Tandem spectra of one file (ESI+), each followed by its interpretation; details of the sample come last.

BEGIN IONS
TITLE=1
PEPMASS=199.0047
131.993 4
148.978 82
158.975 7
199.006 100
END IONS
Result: Likely inorganic or metal-containing ion. (p = 0.80). RT = 12.9 min

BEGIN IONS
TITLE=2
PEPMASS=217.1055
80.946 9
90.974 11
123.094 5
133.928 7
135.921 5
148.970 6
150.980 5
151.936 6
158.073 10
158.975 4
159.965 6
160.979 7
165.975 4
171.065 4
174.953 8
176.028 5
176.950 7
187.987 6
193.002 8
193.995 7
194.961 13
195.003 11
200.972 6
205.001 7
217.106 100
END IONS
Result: Likely inorganic or metal-containing ion. A better scan would help confirm this. (p = 0.77). RT = 13.0 min

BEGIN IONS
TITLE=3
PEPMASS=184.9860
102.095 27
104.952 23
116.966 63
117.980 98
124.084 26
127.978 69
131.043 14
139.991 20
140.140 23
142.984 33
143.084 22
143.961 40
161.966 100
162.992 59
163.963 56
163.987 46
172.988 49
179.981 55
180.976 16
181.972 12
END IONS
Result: Likely inorganic or metal-containing ion. A better scan would help confirm this. (p = 0.78). RT = 12.9 min

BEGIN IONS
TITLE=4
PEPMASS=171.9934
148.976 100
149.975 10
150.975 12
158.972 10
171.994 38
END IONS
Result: Likely inorganic or metal-containing ion. (p = 0.80). RT = 13.1 min

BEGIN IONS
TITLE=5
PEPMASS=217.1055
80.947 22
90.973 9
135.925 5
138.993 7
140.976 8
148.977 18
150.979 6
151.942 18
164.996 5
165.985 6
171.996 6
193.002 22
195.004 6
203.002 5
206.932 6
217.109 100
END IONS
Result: Likely inorganic or metal-containing ion. A better scan would help confirm this. (p = 0.78). RT = 13.0 min

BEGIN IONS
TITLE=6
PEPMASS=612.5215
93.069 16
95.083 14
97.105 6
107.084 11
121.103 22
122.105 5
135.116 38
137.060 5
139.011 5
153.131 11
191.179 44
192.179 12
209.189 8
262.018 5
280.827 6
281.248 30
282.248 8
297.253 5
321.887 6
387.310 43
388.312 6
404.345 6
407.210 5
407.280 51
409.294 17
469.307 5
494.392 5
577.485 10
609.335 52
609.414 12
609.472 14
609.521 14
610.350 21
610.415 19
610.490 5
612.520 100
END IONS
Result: Tentative composition C36H70NO6+. RT = 12.9 min

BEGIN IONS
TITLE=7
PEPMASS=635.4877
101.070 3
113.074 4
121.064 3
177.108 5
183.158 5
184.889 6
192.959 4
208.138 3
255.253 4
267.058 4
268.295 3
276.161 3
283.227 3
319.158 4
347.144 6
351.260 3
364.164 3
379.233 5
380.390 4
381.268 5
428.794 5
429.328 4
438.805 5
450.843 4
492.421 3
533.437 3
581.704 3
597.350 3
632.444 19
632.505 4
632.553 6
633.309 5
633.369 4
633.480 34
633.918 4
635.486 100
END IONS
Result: Tentative composition C34H69NO7P+. The selected precursor is its M+1 isotope peak. RT = 12.9 min

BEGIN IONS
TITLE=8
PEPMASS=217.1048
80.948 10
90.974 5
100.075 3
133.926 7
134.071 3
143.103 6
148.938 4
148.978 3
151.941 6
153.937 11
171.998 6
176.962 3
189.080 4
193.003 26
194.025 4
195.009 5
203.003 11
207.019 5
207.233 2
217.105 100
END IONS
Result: Likely inorganic or metal-containing ion. A better scan would help confirm this. (p = 0.78). RT = 13.1 min

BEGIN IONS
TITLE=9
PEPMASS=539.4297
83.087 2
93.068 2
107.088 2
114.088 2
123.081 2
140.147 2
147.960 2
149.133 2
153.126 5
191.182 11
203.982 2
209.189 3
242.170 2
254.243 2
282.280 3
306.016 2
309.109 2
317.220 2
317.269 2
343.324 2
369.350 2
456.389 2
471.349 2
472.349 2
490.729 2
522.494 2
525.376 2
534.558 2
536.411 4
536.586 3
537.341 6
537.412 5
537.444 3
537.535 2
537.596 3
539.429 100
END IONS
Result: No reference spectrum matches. No confident formula. RT = 12.8 min

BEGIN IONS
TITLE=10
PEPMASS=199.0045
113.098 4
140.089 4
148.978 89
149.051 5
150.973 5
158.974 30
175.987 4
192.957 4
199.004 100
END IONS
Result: Likely inorganic or metal-containing ion. (p = 0.80). RT = 12.9 min

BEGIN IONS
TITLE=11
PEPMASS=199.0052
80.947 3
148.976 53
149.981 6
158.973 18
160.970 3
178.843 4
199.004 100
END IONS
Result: Likely inorganic or metal-containing ion. (p = 0.80). RT = 12.9 min

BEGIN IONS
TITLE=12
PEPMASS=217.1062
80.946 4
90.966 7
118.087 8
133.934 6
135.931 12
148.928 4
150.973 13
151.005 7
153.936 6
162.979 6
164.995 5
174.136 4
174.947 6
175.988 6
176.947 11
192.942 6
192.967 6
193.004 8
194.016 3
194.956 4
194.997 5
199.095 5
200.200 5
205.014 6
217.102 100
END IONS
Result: Likely inorganic or metal-containing ion. A better scan would help confirm this. (p = 0.69). RT = 12.9 min

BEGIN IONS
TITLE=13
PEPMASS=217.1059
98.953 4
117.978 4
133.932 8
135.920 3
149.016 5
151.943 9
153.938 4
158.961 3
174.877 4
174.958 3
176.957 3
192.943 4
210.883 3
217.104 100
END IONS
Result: Likely inorganic or metal-containing ion. A better scan would help confirm this. (p = 0.74). RT = 12.9 min

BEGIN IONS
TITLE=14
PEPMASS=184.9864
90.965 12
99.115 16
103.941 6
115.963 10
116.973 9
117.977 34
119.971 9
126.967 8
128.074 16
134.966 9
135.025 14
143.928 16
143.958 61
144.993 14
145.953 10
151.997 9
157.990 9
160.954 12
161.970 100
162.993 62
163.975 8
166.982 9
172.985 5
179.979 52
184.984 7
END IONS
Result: Likely inorganic or metal-containing ion. A better scan would help confirm this. (p = 0.77). RT = 13.0 min

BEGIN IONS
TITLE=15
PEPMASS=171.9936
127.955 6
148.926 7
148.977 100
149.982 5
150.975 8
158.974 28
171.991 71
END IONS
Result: Likely inorganic or metal-containing ion. (p = 0.80). RT = 13.1 min

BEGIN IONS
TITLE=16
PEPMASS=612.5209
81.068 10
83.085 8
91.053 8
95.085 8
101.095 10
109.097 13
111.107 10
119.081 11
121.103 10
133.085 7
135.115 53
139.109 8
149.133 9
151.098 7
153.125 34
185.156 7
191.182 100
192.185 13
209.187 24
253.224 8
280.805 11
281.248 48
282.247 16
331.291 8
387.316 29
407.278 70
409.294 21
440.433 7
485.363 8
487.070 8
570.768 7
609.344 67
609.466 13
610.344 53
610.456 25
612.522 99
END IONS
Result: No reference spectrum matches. No confident formula. RT = 12.9 min

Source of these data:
Instrument: maXis
Study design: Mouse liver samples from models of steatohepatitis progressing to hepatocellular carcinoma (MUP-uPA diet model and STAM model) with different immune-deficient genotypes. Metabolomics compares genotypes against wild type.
Run type: blank
Study: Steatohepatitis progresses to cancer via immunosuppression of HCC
Tags: HCC, NAFLD, NASH
